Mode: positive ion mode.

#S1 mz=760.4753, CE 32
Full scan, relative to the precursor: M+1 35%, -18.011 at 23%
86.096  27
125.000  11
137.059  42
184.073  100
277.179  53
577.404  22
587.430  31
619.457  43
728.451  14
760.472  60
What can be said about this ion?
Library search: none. No formula scored well. Neutral losses: CH4O to 728.451, C2H8NO4P to 619.457. Fragments with one fitting formula: 86.096 C5H12N+. Observed at 6.3 min.

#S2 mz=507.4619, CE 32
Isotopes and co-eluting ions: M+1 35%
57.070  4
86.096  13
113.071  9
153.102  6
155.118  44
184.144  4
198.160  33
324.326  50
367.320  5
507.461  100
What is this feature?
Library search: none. Formula candidates: C30H59N4O2+ (score 0.15, explains 86%). Fragments with one fitting formula: 113.071 C5H9N2O+, 86.096 C5H12N+, 57.070 C4H9+. Observed at 6.3 min.

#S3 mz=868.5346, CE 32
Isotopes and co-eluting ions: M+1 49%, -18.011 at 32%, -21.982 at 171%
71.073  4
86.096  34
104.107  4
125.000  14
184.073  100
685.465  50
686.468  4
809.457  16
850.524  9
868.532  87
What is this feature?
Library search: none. No formula scored well. Neutral losses: C3H9N to 809.457. Fragments with one fitting formula: 86.096 C5H12N+. Observed at 6.4 min.

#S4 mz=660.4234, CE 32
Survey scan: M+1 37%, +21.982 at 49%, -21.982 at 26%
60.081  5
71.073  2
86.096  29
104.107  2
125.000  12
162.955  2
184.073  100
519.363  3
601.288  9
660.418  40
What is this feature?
A weak lead: PC 26:2;O2, C34H64NO10P, [M+H-H2O]+. Observed at 6.4 min.
Peak formulas, by exact mass: m/z 60.081 C3H10N+ | m/z 86.096 C5H12N+ | m/z 125.000 C2H6O4P+ | m/z 184.073 C5H15NO4P+ | m/z 660.418 C34H63NO9P+ precursor

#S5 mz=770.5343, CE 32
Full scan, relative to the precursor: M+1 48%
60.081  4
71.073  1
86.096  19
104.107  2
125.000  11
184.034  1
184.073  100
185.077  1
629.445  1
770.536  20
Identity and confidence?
A weak lead: PC 34:4;O, C42H76NO9P, [M+H]+. Observed at 6.4 min.
Peak formulas, by exact mass: m/z 60.081 C3H10N+ | m/z 86.096 C5H12N+ | m/z 125.000 C2H6O4P+ | m/z 184.073 C5H15NO4P+ | m/z 770.536 C42H77NO9P+ precursor

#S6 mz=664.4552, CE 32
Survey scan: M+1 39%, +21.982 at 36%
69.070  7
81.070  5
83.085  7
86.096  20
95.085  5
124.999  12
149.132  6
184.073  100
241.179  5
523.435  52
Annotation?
Ion formula probably C34H67NO9P+. Observed at 6.4 min.
Peak formulas, by exact mass: m/z 69.070 C5H9+ | m/z 81.070 C6H9+ | m/z 83.085 C6H11+ | m/z 86.096 C5H12N+ | m/z 95.085 C7H11+ | m/z 124.999 C2H6O4P+ | m/z 149.132 C11H17+ | m/z 184.073 C5H15NO4P+ | m/z 241.179 C14H25O3+ | m/z 523.435 C32H59O5+ (loss of C2H8NO4P)

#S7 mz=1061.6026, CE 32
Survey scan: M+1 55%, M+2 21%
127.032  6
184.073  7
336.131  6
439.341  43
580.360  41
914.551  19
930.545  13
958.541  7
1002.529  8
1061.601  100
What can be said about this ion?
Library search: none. No formula scored well. Neutral losses: C3H9N to 1002.529. Observed at 6.5 min.

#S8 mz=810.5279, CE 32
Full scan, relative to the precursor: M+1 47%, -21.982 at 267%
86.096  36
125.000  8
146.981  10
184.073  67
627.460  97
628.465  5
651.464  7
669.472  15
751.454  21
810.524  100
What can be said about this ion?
Likely the lipid PS 36:2 (C42H78NO10P, [M+Na]+). Another ion of the same compound would help confirm this. Observed at 6.5 min.
Peak formulas, by exact mass: m/z 86.096 C5H12N+ | m/z 146.981 C2H5NaO4P+ | m/z 651.464 C41H63O6+ (loss of CH15NNaO4P) | m/z 751.454 C39H69NaO10P+ (loss of C3H9N) | m/z 810.524 C42H78NNaO10P+ precursor

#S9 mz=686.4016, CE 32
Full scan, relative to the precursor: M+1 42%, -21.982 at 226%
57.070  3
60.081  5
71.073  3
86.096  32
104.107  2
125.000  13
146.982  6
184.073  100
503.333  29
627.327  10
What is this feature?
Ion formula probably C33H62NNaO10P+. Likely class: Glycerophospholipids. Observed at 6.5 min.
Peak formulas, by exact mass: m/z 60.081 C3H10N+ | m/z 86.096 C5H12N+ | m/z 146.982 C2H5NaO4P+ | m/z 627.327 C30H53NaO10P+ (loss of C3H9N)

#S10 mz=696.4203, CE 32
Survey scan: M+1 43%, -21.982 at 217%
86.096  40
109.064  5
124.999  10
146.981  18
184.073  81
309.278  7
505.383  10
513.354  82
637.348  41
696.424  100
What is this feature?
Ion formula probably C35H64NNaO9P+. Likely class: Glycerophospholipids. Another ion of the same compound would help confirm this. Observed at 6.5 min.
Peak formulas, by exact mass: m/z 86.096 C5H12N+ | m/z 109.064 C7H9O+ | m/z 146.981 C2H5NaO4P+ | m/z 309.278 C20H37O2+ | m/z 637.348 C32H55NaO9P+ (loss of C3H9N) | m/z 696.424 C35H64NNaO9P+ precursor

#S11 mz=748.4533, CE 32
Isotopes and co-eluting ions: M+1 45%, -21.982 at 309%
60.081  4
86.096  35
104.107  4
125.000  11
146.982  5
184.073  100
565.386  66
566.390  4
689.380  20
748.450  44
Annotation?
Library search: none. Formula candidates: C39H68NNaO9P+ (score 0.14, explains 100%). Neutral losses: C3H9N to 689.380. Fragments with one fitting formula: 86.096 C5H12N+. Observed at 6.5 min.

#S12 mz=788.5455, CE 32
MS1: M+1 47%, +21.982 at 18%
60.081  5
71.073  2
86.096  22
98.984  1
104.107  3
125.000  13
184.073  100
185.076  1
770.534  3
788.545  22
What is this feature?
Likely the lipid PS 36:2 (C42H78NO10P, [M+H]+). Observed at 6.5 min.
Peak formulas, by exact mass: m/z 60.081 C3H10N+ | m/z 86.096 C5H12N+ | m/z 125.000 C2H6O4P+ | m/z 184.073 C5H15NO4P+ | m/z 788.545 C42H79NO10P+ precursor

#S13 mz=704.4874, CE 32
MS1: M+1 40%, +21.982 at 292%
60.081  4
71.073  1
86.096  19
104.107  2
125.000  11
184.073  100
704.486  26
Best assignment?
Ion formula probably C37H71NO9P+. Another ion of the same compound would help confirm this. Observed at 6.5 min.
Peak formulas, by exact mass: m/z 60.081 C3H10N+ | m/z 86.096 C5H12N+ | m/z 125.000 C2H6O4P+ | m/z 184.073 C5H15NO4P+ | m/z 704.486 C37H71NO9P+ precursor

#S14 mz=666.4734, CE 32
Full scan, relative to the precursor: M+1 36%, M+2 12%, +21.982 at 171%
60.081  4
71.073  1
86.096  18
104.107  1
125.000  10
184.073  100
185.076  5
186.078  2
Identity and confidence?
A weak lead: PC 26:0;O, C34H68NO9P, [M+H]+. Observed at 6.5 min.
Peak formulas, by exact mass: m/z 60.081 C3H10N+ | m/z 86.096 C5H12N+ | m/z 125.000 C2H6O4P+ | m/z 184.073 C5H15NO4P+

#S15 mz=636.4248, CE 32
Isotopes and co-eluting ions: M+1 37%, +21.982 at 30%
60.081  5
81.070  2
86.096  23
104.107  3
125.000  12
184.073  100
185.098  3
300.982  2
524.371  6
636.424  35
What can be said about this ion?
The ion is C32H63NO9P+. Likely class: Glycerophospholipids. A better scan would help confirm this. Observed at 6.5 min.
Peak formulas, by exact mass: m/z 60.081 C3H10N+ | m/z 86.096 C5H12N+ | m/z 125.000 C2H6O4P+ | m/z 184.073 C5H15NO4P+ | m/z 524.371 C26H55NO7P+ (loss of C6H8O2) | m/z 636.424 C32H63NO9P+ precursor

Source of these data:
Sample origin: Mus musculus
MS platform: Thermo Q Exactive HF hybrid Orbitrap
Material: liver
Medium: standard chow diet
Project: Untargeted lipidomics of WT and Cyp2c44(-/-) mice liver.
